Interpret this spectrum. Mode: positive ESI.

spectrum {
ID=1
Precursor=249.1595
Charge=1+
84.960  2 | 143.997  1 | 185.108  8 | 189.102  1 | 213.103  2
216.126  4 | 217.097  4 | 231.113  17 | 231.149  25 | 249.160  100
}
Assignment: Ion formula probably C14H21N2O2+. Eluted at 3.1 min.
Annotated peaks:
- 185.108 C12H13N2+ (loss of C2H8O2)
- 189.102 C11H13N2O+ (loss of C3H8O)
- 216.126 C13H16N2O+•
- 231.149 C14H19N2O+ (loss of H2O)
- 249.160 C14H21N2O2+ precursor

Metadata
Source given for the study: environmental samples
Acquired on: Q Exactive
Study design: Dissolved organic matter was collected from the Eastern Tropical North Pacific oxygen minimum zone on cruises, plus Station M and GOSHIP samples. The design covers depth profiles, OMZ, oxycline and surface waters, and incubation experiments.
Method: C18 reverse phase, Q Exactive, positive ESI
Extract: solid phase extraction (PPL), methanol
Material: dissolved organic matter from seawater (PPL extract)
Setting: oxycline
Title: Lab ETNP 2017 and 2018
Tags: DOM, marine metabolomes
